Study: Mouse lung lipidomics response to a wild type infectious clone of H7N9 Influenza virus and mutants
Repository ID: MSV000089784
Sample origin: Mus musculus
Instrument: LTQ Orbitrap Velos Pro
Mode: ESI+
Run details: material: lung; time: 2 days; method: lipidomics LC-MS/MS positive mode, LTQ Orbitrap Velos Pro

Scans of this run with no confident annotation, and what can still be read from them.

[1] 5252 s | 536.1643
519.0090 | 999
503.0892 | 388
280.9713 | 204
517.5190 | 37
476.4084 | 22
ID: Likely siloxane background ion. This scan alone may not settle the call. Estimated probability 0.93.

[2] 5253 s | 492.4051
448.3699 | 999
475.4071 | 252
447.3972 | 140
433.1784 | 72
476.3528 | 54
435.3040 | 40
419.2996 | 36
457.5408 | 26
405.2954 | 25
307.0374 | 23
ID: Ion formula probably C30H54NO4+. This scan alone may not settle the call. Much of the strong signal is not assigned to this ion.

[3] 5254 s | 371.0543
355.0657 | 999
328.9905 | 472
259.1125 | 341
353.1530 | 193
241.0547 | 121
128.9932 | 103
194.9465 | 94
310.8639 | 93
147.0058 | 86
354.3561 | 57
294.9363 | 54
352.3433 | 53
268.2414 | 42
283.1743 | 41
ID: Likely metal adduct ion. This scan alone may not settle the call. Estimated probability 0.61.

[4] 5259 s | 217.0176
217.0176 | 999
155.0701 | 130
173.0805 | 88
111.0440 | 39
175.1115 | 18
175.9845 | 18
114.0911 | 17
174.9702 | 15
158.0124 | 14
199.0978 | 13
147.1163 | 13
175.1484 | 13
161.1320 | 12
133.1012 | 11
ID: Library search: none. Formula: undetermined. Mass differences fit C3H6 to 174.9702. Low-mass fragments fit 111.0440 C6H7O2+.

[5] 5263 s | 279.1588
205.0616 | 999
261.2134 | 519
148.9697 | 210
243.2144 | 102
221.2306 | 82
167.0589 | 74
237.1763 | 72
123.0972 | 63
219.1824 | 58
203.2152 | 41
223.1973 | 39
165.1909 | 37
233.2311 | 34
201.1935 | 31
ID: The ion is C16H23O4+. This scan alone may not settle the call. Much of the strong signal is not assigned to this ion.

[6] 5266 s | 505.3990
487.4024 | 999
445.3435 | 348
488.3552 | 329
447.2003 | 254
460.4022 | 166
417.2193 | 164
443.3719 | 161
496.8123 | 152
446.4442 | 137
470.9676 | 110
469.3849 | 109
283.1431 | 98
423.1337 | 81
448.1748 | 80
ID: Ion formula probably C30H53N2O4+. This scan alone may not settle the call. Much of the strong signal is not assigned to this ion.

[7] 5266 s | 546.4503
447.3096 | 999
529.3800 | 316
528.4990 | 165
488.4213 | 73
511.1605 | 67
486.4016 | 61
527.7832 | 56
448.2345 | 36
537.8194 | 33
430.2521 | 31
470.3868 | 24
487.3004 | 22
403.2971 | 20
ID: Ion formula probably C34H60NO4+. This scan alone may not settle the call. Much of the strong signal is not assigned to this ion.

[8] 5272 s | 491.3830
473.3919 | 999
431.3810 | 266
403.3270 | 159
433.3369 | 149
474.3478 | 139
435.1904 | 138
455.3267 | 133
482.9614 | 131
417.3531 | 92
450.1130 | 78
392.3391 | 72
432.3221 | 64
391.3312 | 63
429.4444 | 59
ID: Ion formula probably C29H51N2O4+. This scan alone may not settle the call.

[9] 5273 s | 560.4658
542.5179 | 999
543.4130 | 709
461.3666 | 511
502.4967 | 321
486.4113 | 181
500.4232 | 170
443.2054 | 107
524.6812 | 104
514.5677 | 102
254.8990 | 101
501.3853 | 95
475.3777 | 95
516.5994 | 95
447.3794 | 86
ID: Ion formula probably C35H62NO4+. This scan alone may not settle the call.

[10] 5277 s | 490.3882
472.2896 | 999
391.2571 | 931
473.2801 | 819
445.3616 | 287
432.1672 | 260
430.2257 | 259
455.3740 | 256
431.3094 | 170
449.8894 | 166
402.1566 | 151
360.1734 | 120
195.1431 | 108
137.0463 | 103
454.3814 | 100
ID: Ion formula probably C30H52NO4+. Much of the strong signal is not assigned to this ion.

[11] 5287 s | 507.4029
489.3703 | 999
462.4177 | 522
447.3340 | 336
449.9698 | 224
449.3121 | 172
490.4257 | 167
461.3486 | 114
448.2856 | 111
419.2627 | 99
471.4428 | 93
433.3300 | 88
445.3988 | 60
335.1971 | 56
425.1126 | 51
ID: Ion formula probably C31H55O5+. This scan alone may not settle the call. Much of the strong signal is not assigned to this ion.

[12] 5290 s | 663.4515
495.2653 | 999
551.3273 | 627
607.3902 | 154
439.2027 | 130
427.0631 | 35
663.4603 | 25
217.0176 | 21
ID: Likely Tris(2,4-di-tert-butylphenyl)phosphate, CC(C)(C)c1ccc(OP(=O)(Oc2ccc(C(C)(C)C)cc2C(C)(C)C)Oc2ccc(C(C)(C)C)cc2C(C)(C)C)c(C(C)(C)C)c1 (C42H63O4P, [M+H]+). Likely class: Organic phosphoric acids and derivatives. Estimated probability 0.80.
Chance of each structure for C42H63O4P [M+H]+: Tris(2,4-di-tert-butylphenyl)phosphate, CC(C)(C)c1ccc(OP(=O)(Oc2ccc(C(C)(C)C)cc2C(C)(C)C)Oc2ccc(C(C)(C)C)cc2C(C)(C)C)c(C(C)(C)C)c1 (0.80) | tris(3,5-ditert-butylphenyl) phosphate, CC(C)(C)c1cc(OP(=O)(Oc2cc(C(C)(C)C)cc(C(C)(C)C)c2)Oc2cc(C(C)(C)C)cc(C(C)(C)C)c2)cc(C(C)(C)C)c1 (0.04) | something else (0.16)

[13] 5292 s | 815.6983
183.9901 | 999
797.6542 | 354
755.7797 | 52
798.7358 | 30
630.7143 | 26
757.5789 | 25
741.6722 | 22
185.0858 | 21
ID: The ion is C47H96N2O6P+. This scan alone may not settle the call. Much of the strong signal is not assigned to this ion.

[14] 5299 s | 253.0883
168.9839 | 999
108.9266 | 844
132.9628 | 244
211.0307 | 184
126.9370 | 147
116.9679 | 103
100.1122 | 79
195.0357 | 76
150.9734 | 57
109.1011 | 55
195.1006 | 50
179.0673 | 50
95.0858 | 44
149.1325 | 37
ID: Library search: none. Formula: undetermined. Low-mass fragments fit 109.1011 C8H13+.

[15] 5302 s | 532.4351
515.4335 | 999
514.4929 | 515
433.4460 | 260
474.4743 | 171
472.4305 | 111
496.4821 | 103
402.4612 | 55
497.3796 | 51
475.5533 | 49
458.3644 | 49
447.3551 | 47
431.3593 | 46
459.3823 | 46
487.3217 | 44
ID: Ion formula probably C33H58NO4+.

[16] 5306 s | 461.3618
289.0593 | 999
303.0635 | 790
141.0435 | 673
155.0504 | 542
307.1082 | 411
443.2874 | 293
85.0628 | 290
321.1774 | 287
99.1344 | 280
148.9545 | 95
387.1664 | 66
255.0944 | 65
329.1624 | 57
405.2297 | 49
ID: The ion is C29H49O4+. This scan alone may not settle the call. Much of the strong signal is not assigned to this ion.

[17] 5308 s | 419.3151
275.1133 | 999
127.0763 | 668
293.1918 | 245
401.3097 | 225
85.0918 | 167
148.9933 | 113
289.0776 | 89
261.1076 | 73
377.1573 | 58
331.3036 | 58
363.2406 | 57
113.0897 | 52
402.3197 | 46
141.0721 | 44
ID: Ion formula probably C26H43O4+. Much of the strong signal is not assigned to this ion.

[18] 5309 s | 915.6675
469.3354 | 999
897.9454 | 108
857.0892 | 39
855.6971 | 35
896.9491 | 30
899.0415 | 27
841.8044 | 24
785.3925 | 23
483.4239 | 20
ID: Ion formula probably C56H92NaO8+. This scan alone may not settle the call.

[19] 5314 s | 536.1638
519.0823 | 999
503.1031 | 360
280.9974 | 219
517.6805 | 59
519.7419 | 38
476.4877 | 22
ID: Likely siloxane background ion. This scan alone may not settle the call. Estimated probability 0.93.

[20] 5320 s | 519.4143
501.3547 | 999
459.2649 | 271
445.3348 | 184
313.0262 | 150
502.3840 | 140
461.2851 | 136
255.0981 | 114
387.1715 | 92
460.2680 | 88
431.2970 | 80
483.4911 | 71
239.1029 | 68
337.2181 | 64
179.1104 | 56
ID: Ion formula probably C31H55N2O4+. This scan alone may not settle the call. Much of the strong signal is not assigned to this ion.

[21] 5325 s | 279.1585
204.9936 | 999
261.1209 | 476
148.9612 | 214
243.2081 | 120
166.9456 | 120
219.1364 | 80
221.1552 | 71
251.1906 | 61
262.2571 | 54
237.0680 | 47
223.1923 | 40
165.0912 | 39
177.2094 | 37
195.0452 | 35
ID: The ion is C16H23O4+. This scan alone may not settle the call. Much of the strong signal is not assigned to this ion.

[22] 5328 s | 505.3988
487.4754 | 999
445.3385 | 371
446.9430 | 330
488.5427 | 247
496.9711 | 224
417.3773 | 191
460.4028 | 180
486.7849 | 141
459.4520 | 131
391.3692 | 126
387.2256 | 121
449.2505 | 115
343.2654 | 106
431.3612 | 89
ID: Ion formula probably C30H53N2O4+. This scan alone may not settle the call. Much of the strong signal is not assigned to this ion.

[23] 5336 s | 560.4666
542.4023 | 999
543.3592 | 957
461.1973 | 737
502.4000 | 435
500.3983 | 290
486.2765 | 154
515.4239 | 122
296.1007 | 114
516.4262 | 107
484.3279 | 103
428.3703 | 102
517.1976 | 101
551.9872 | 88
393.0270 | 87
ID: Ion formula probably C35H62NO4+. This scan alone may not settle the call. Much of the strong signal is not assigned to this ion.

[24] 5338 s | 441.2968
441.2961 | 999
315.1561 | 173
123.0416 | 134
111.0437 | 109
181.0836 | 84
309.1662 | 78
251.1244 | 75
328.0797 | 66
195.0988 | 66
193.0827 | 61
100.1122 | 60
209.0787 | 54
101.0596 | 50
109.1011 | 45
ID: Ion formula probably C26H42NaO4+. Likely class: Benzene and substituted derivatives. Estimated probability 0.73.
Chance of each structure for C26H42O4 [M+Na]+: Diisononyl phthalate, CC(C)CCCCCCOC(=O)c1ccccc1C(=O)OCCCCCCC(C)C (0.28) | something else (0.72)

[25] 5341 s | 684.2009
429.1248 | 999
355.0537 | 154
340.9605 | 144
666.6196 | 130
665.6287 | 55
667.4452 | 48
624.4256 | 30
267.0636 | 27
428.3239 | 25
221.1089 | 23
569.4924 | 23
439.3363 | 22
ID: Likely siloxane background ion. This scan alone may not settle the call. Estimated probability 0.93.

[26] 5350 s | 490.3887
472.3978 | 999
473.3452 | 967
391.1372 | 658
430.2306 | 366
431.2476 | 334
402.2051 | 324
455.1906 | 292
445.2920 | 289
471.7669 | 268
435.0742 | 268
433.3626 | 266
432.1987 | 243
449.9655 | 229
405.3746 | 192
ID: Ion formula probably C30H52NO4+. Much of the strong signal is not assigned to this ion.

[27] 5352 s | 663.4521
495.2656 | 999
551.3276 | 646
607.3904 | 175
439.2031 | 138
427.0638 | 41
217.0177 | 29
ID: Likely Tris(2,4-di-tert-butylphenyl)phosphate, CC(C)(C)c1ccc(OP(=O)(Oc2ccc(C(C)(C)C)cc2C(C)(C)C)Oc2ccc(C(C)(C)C)cc2C(C)(C)C)c(C(C)(C)C)c1 (C42H63O4P, [M+H]+). Likely class: Organic phosphoric acids and derivatives. Estimated probability 0.80.
Chance of each structure for C42H63O4P [M+H]+: Tris(2,4-di-tert-butylphenyl)phosphate, CC(C)(C)c1ccc(OP(=O)(Oc2ccc(C(C)(C)C)cc2C(C)(C)C)Oc2ccc(C(C)(C)C)cc2C(C)(C)C)c(C(C)(C)C)c1 (0.80) | tris(3,5-ditert-butylphenyl) phosphate, CC(C)(C)c1cc(OP(=O)(Oc2cc(C(C)(C)C)cc(C(C)(C)C)c2)Oc2cc(C(C)(C)C)cc(C(C)(C)C)c2)cc(C(C)(C)C)c1 (0.04) | something else (0.16)

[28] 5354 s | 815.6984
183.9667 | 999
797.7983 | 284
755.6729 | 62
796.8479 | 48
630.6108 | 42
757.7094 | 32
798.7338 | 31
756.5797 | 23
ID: Ion formula probably C47H96N2O6P+. This scan alone may not settle the call.

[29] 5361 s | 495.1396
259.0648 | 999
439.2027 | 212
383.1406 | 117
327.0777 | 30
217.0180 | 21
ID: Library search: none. Tentative formulas, best first: C23H28O10P+ (score 0.12, explains 78%).
